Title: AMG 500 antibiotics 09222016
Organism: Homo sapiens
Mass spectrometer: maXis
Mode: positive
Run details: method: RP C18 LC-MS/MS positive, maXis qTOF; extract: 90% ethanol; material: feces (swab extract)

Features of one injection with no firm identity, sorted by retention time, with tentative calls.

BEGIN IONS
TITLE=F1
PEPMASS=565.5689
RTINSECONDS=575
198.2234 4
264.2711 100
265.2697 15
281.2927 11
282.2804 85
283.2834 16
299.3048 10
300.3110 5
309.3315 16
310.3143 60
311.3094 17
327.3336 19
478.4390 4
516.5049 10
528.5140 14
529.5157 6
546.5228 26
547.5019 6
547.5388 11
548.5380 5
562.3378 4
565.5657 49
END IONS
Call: Ion formula probably C36H73N2O2+. A better scan would help confirm this.

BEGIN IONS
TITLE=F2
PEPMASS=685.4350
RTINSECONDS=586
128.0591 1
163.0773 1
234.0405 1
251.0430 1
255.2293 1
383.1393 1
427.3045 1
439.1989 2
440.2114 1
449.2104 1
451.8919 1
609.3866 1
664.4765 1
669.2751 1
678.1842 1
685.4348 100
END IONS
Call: The ion is C42H63NaO4P+. Another ion of the same compound would help confirm this.

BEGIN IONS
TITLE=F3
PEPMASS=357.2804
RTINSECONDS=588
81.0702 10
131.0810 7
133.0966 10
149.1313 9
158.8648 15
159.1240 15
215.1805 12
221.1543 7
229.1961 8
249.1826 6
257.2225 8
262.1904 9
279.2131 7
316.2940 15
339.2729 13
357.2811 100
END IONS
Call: Ion formula probably C24H37O2+. A better scan would help confirm this.

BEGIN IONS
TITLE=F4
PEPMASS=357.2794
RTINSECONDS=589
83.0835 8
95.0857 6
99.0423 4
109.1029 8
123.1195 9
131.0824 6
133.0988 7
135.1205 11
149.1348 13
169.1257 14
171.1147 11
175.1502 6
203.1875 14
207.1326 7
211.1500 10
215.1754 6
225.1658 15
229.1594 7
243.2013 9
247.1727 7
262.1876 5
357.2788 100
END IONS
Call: Ion formula probably C24H37O2+.

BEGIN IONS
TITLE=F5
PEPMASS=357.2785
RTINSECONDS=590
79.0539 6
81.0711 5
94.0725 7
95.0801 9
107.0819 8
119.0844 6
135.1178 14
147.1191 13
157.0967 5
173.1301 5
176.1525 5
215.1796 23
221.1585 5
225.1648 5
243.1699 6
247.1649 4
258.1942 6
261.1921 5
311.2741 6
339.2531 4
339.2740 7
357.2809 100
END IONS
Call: Ion formula probably C24H37O2+. A better scan would help confirm this.

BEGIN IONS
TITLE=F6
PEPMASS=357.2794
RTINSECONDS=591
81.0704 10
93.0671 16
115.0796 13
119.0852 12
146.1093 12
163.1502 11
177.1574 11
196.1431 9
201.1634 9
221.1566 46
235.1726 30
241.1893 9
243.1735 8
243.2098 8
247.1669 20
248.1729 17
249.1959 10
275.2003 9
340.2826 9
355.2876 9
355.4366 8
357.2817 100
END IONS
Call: Small ions: 119.0852 C9H11+, 81.0704 C6H9+.

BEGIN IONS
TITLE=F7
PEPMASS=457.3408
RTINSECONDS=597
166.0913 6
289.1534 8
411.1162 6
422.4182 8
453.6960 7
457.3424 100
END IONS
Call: Ion formula probably C28H45N2O3+. A better scan would help confirm this.

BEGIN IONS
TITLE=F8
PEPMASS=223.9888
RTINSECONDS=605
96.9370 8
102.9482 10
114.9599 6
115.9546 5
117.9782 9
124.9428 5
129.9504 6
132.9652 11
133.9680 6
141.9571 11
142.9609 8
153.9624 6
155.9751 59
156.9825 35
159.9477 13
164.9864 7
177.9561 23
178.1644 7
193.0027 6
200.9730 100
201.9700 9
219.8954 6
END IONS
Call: Reads as inorganic or metal-containing ion. (p = 0.80)

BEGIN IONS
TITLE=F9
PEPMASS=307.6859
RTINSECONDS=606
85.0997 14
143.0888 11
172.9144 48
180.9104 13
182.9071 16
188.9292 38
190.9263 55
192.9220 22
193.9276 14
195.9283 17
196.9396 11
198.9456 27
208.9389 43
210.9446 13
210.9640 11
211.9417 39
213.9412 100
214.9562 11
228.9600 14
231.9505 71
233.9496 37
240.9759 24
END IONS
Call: Reads as inorganic or metal-containing ion. (p = 0.65)

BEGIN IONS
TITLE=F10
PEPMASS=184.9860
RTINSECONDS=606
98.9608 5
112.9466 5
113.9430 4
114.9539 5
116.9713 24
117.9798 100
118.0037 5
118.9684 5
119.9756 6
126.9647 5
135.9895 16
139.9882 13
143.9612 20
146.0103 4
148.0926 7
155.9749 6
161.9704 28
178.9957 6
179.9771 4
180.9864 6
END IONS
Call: Reads as inorganic or metal-containing ion. (p = 0.80)

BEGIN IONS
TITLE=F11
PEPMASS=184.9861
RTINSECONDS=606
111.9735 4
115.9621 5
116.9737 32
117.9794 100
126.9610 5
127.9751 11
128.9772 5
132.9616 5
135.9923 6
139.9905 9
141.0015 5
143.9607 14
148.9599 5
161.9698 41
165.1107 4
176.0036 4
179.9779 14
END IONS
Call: Reads as inorganic or metal-containing ion. (p = 0.80)

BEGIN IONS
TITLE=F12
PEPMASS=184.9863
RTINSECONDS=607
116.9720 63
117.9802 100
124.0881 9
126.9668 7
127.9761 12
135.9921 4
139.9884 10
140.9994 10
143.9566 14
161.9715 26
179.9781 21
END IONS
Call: Reads as inorganic or metal-containing ion. (p = 0.80)

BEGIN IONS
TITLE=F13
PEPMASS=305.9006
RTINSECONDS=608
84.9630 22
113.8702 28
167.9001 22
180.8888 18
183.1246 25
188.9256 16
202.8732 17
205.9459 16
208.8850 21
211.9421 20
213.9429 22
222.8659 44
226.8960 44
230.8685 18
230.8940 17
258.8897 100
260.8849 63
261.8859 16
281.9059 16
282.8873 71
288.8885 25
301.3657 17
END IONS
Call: Reads as inorganic or metal-containing ion. (p = 0.65)

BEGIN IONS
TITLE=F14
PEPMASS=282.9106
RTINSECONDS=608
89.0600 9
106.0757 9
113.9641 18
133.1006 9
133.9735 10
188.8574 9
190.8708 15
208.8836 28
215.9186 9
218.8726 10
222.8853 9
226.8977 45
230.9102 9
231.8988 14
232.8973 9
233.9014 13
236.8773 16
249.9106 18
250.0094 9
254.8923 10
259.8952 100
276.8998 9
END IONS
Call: Reads as inorganic or metal-containing ion. (p = 0.65)

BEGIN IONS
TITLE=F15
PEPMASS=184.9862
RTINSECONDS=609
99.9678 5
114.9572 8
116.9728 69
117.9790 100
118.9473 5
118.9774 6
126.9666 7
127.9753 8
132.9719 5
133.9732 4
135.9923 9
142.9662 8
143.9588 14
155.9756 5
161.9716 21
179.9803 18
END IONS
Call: Reads as inorganic or metal-containing ion. (p = 0.80)

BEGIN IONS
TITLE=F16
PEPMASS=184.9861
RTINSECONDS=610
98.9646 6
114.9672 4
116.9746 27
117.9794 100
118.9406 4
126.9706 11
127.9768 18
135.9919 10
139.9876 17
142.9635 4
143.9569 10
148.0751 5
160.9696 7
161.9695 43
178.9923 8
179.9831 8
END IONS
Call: Reads as inorganic or metal-containing ion. (p = 0.80)

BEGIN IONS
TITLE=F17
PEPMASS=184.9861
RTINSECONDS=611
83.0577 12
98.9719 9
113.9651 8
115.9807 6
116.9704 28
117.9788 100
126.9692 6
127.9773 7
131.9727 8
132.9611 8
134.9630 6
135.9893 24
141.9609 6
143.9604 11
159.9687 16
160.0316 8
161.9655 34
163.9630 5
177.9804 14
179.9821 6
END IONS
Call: Reads as inorganic or metal-containing ion. (p = 0.80)

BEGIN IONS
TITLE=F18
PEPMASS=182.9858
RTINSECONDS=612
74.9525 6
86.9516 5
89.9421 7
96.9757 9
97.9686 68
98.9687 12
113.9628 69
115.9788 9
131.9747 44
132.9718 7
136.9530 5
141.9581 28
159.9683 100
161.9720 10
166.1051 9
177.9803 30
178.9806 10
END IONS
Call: Reads as inorganic or metal-containing ion. (p = 0.80)

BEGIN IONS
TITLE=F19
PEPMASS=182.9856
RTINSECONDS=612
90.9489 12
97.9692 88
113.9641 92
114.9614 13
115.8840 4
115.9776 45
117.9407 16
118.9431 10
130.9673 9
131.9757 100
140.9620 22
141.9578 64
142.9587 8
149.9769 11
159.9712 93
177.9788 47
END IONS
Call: Reads as inorganic or metal-containing ion. (p = 0.80)

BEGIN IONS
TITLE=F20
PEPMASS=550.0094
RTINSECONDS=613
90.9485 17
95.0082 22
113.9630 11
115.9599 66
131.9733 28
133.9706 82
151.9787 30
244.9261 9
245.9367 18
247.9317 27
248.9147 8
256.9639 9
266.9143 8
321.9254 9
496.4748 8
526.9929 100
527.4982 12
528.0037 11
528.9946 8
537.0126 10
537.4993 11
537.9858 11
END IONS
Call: Reads as inorganic or metal-containing ion. (p = 0.80)

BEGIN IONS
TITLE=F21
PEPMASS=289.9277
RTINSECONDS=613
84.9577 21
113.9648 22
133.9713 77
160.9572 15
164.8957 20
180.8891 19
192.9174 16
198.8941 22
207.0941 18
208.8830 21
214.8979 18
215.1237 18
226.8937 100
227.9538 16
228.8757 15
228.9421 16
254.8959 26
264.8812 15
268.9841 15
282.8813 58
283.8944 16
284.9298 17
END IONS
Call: Reads as inorganic or metal-containing ion. (p = 0.65)

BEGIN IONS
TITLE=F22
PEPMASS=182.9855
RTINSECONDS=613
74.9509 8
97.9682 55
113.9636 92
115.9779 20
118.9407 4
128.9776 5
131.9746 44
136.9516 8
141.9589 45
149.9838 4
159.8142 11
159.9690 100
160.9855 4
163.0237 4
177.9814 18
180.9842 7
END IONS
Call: Reads as inorganic or metal-containing ion. (p = 0.80)
